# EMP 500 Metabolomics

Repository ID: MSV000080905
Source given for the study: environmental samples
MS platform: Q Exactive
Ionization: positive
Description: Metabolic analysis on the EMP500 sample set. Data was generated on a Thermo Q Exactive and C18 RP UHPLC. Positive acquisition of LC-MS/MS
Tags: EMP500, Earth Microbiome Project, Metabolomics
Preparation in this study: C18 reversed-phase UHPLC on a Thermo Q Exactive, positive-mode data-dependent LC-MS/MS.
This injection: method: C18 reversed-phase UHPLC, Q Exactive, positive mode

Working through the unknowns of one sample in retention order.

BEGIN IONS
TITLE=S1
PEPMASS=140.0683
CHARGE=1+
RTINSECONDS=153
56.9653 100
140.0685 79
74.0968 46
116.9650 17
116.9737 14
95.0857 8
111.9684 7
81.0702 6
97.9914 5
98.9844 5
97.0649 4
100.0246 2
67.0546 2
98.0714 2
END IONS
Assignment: Ion formula probably C5H11NNaO2+. Possibly formed in the source. Much of the strong signal is not assigned to this ion.

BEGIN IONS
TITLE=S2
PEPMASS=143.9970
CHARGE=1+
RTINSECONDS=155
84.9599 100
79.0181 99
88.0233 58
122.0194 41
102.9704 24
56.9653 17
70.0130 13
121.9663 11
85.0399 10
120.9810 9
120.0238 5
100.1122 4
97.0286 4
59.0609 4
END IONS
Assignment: Small ions: 79.0181 C5H3O+.

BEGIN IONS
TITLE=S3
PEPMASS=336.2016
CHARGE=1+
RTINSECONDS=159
69.0339 100 C4H5O+
119.0704 71 C5H11O3+
101.0599 56 C5H9O2+
87.0442 44 C4H7O2+
205.1074 38 C9H17O5+
155.0705 27 C8H11O3+
173.0811 25 C8H13O4+
59.0496 20 C3H7O+
336.1997 14 C15H30NO7+ precursor
187.0965 10 C9H15O4+
74.0968 7
191.0918 5 C8H15O5+
291.1417 4
259.1170 4
END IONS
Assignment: Ion C15H30NO7+, likely [M+NH4]+ of C15H26O7; structure open.

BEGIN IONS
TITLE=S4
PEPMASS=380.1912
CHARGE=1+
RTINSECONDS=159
69.0339 100 C4H5O+
87.0442 33 C4H7O2+
155.0704 32 C8H11O3+
173.0811 19 C8H13O4+
105.0548 10 C4H9O3+
191.0915 10 C8H15O5+
259.1178 8 C12H19O6+
89.1075 6
88.0758 6
72.0811 5
277.1283 3
70.0373 3
313.1254 3
241.1075 2
END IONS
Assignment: Likely CC(O)CC(=O)OC(C)CC(=O)OC(C)CC(=O)OC(C)CC(=O)O (C16H26O9, [M+NH4]+). Likely class: Carboxylic acids and derivatives.
Candidates for C16H26O9 [M+NH4]+, with the chance of each: CC(O)CC(=O)OC(C)CC(=O)OC(C)CC(=O)OC(C)CC(=O)O, p=78% | something else, p=22%

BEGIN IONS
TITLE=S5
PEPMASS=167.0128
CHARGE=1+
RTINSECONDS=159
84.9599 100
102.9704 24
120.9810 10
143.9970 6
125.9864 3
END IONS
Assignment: Likely inorganic or metal-containing ion.

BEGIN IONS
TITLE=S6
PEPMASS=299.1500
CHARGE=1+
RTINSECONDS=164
299.1509 100 C15H23O6+ precursor
81.0700 21 C6H9+
107.0856 19 C8H11+
280.1324 17 C15H20O5+•
161.0961 16 C11H13O+
281.1151 14
121.1012 10 C9H13+
109.0650 10 C7H9O+
253.1236 9
119.0857 9 C9H11+
87.0440 9 C4H7O2+
149.0964 9 C10H13O+
89.0600 8 C4H9O2+
254.1179 8
END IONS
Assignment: Ion C15H23O6+, likely [M+H]+ of C15H22O6; structure open. A better scan would help confirm this.

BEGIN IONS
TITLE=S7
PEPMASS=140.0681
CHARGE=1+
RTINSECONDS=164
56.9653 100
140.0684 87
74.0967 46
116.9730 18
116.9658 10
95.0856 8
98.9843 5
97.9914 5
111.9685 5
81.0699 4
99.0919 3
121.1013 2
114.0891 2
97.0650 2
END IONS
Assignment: Unknown.

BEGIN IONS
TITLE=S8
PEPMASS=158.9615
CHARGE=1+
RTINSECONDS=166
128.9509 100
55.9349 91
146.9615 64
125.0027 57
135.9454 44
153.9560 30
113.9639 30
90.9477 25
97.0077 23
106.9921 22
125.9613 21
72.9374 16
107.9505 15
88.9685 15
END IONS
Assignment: Likely inorganic or metal-containing ion.

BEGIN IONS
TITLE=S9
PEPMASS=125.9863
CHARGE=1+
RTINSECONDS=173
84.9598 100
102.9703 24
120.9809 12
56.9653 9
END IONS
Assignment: Likely calcium adduct ion: CaC3H4NO2+.

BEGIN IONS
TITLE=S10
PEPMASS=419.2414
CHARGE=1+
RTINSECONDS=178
359.2203 100 C22H31O4+
419.2442 86 C24H35O6+ precursor
95.0856 11 C7H11+
67.0548 10 C5H7+
109.1014 10 C8H13+
121.1013 10 C9H13+
93.0701 8 C7H9+
81.0701 8 C6H9+
133.0651 7 C9H9O+
131.0856 7 C10H11+
135.1162 7 C10H15+
107.0860 7 C8H11+
149.0223 6
248.1402 6
END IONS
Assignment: Ion formula probably C24H35O6+. A better scan would help confirm this.
Candidates for C24H34O6 [M+H]+, with the chance of each: CC(C)C1=CC23CCC4C(C)(C(=O)O)CCCC4(C)C2CC1C(C(=O)O)C3C(=O)O, p=31% | CC(C)C1=CC23CCC4C(C)(C(=O)O)CCCC4(C)C2CC1C(OC=O)C3OC=O, p=3% | something else, p=66%

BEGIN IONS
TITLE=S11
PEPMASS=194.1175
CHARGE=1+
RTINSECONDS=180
194.1177 100 C11H16NO2+ precursor
135.0441 53 C8H7O2+
58.0656 17 C3H8N+
89.0598 4
107.0493 3 C7H7O+
136.0472 2
137.0961 2
135.1168 2
95.0855 1
133.0647 1
END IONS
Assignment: Ion C11H16NO2+, likely [M]+ of C11H16NO2; structure open.
Candidates for C11H16NO2 [M]+, with the chance of each: (4-carboxyphenyl)methyl-trimethylazanium, C[N+](C)(C)Cc1ccc(C(=O)O)cc1, p=57% | (3-carboxyphenyl)methyl-trimethylazanium, C[N+](C)(C)Cc1cccc(C(=O)O)c1, p=6% | something else, p=37%

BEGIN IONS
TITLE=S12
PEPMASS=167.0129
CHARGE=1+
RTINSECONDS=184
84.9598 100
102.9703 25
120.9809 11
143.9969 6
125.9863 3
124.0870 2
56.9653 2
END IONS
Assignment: Likely inorganic or metal-containing ion.

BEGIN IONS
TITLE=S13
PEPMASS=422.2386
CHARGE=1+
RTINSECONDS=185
69.0338 100 C4H5O+
155.0704 45 C8H11O3+
205.1073 25 C9H17O5+
87.0441 23 C4H7O2+
119.0704 22 C5H11O3+
173.0811 22 C8H13O4+
101.0598 20 C5H9O2+
291.1437 16 C13H23O7+
259.1171 13 C12H19O6+
422.2379 9 C19H36NO9+ precursor
187.0966 6 C9H15O4+
59.0495 6 C3H7O+
241.1061 4
191.0912 3
END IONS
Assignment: Ion formula probably C19H36NO9+.

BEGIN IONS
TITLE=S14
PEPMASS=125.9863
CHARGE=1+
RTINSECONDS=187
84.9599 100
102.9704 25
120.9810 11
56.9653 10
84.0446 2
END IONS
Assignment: Likely calcium adduct ion: CaC3H4NO2+.

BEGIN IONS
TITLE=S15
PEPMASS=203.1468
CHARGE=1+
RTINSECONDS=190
203.1465 100 C11H23OS+ precursor
97.1014 22 C7H13+
77.0059 22 C2H5OS+
83.0858 20 C6H11+
69.0703 16 C5H9+
71.0859 14 C5H11+
57.0704 10 C4H9+
91.0213 10 C3H7OS+
105.0370 9 C4H9OS+
55.0548 9 C4H7+
62.9904 6 CH3OS+
111.0443 6
185.0962 5
95.0855 4 C7H11+
END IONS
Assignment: Ion C11H23OS+, likely [M+H]+ of C11H22OS; structure open.

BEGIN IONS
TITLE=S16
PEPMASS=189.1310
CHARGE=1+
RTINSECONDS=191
189.1299 100 C10H21OS+ precursor
83.0859 21 C6H11+
77.0059 15 C2H5OS+
62.9904 11 CH3OS+
69.0704 11 C5H9+
55.0548 10 C4H7+
175.0993 10
97.1014 10 C7H13+
119.0857 6
133.1015 6
71.0861 5 C5H11+
107.0610 5
57.0704 4 C4H9+
69.0340 4 C4H5O+
END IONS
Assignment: Ion C10H21OS+, likely [M+H]+ of C10H20OS; structure open.
Candidates for C10H20OS [M+H]+, with the chance of each: CCCCCCCCCC=S=O (in silico), p=15% | something else, p=85%

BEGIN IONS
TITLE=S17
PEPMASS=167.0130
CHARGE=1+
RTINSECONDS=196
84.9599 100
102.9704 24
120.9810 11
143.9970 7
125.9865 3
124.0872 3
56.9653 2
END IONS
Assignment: Likely inorganic or metal-containing ion.

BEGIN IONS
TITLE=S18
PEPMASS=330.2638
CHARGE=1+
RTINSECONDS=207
138.1278 100 C9H16N+
81.0700 81 C6H9+
147.1168 55 C11H15+
235.1691 49 C15H23O2+
189.1642 46
109.1013 45 C8H13+
107.0855 37 C8H11+
121.1013 36 C9H13+
253.1797 33 C15H25O3+
217.1588 32 C15H21O+
56.0500 31 C3H6N+
123.1169 31 C9H15+
95.0856 30 C7H11+
270.1705 27
END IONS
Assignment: Ion formula probably C18H36NO4+.

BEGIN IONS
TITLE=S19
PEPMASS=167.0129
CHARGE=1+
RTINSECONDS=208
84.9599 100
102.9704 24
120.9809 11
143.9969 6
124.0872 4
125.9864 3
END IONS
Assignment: Likely inorganic or metal-containing ion.

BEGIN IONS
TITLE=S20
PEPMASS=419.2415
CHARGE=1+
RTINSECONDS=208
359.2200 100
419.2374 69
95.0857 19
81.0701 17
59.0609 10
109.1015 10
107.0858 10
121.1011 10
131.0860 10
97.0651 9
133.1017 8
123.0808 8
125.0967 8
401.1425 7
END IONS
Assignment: Losses from the precursor: C2H4O2 to 359.2200. Formula candidates: C24H35O6+, score 0.87. Under C24H35O6+: fragments: 359.2200 C22H31O4+, 133.1017 C10H13+, 131.0860 C10H11+, 125.0967 C8H13O+, 123.0808 C8H11O+, 121.1011 C9H13+, 109.1015 C8H13+, 107.0858 C8H11+, 97.0651 C6H9O+, 95.0857 C7H11+, 81.0701 C6H9+. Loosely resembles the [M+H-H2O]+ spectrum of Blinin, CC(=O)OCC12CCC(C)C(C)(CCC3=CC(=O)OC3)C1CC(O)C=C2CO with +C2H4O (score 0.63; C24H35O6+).

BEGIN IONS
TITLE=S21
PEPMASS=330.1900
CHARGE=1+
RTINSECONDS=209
138.1279 100 C9H16N+
81.0701 65 C6H9+
123.1170 60 C9H15+
270.1696 39 C14H24NO4+
195.1381 33 C12H19O2+
56.0500 32 C3H6N+
116.0708 25 C5H10NO2+
121.1013 24 C9H13+
83.0495 21 C5H7O+
95.0858 19 C7H11+
58.0656 19 C3H8N+
109.1012 18 C8H13+
93.0699 15 C7H9+
82.0652 14 C5H8N+
END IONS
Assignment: Ion C16H28NO6+, likely [M+H]+ of C16H27NO6; structure open.

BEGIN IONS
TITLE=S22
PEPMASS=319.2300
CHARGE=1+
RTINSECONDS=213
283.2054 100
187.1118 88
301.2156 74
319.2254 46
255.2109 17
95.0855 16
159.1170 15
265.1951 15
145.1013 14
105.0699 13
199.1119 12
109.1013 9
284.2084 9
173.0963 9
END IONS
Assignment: Small ions: 109.1013 C8H13+, 105.0699 C8H9+, 95.0855 C7H11+.

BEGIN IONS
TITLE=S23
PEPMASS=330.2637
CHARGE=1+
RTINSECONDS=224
189.1123 100 C9H17O4+
125.0962 70 C8H13O+
313.1794 63
295.1689 57
277.2159 56 C18H29O2+
97.1013 49 C7H13+
123.1169 41 C9H15+
81.0701 31 C6H9+
107.0856 23 C8H11+
83.0857 18 C6H11+
95.0856 17 C7H11+
171.1018 17 C9H15O3+
267.1385 15
253.1586 13
END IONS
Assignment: Ion C18H36NO4+, likely [M+NH4]+ of C18H32O4; structure open.

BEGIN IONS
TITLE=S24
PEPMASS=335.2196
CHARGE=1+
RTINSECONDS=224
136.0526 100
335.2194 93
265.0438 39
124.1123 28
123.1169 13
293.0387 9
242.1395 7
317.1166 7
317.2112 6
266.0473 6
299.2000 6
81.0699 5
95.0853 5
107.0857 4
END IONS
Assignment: Small ions: 124.1123 C8H14N+, 123.1169 C9H15+, 81.0699 C6H9+.

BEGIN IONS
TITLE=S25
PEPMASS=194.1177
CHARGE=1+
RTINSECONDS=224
194.1177 100 C11H16NO2+ precursor
135.0441 50 C8H7O2+
58.0656 17 C3H8N+
166.0860 3 C9H12NO2+
89.0598 3
107.0489 3 C7H7O+
109.1013 1
179.0942 1
95.0853 1
136.0478 1
107.0855 1
END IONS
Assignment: Ion C11H16NO2+, likely [M]+ of C11H16NO2; structure open.
Candidates for C11H16NO2 [M]+, with the chance of each: (4-carboxyphenyl)methyl-trimethylazanium, C[N+](C)(C)Cc1ccc(C(=O)O)cc1, p=57% | (3-carboxyphenyl)methyl-trimethylazanium, C[N+](C)(C)Cc1cccc(C(=O)O)c1, p=6% | something else, p=37%

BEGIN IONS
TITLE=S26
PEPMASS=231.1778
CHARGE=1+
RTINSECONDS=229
231.1776 100 C13H27OS+ precursor
69.0702 23 C5H9+
77.0058 19 C2H5OS+
57.0704 16 C4H9+
83.0857 13 C6H11+
91.0213 12 C3H7OS+
85.1011 10 C6H13+
71.0859 10 C5H11+
97.1014 10 C7H13+
111.1169 10 C8H15+
105.0369 8 C4H9OS+
213.1279 7
55.0547 6 C4H7+
62.9903 5 CH3OS+
END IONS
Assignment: Ion C13H27OS+, likely [M+H]+ of C13H26OS; structure open.
Candidates for C13H26OS [M+H]+, with the chance of each: 1-sulfinyltridecane, CCCCCCCCCCCCC=S=O, p=10% | something else, p=90%

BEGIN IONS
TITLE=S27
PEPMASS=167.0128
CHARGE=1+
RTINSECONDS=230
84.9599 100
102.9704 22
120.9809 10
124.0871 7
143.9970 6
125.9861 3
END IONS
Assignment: Likely inorganic or metal-containing ion.

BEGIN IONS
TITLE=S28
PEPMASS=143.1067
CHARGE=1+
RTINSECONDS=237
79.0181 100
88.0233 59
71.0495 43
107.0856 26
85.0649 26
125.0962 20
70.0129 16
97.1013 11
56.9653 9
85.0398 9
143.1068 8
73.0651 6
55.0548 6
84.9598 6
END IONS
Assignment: Ion C8H15O2+, likely [M+H]+ of C8H14O2; structure open. Much of the strong signal is not assigned to this ion.

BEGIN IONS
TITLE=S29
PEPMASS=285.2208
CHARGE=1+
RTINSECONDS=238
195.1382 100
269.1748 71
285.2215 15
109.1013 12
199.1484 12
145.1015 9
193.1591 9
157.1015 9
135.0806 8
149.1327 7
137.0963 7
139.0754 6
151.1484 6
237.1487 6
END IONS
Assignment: Ion formula probably C20H29O+. Much of the strong signal is not assigned to this ion.
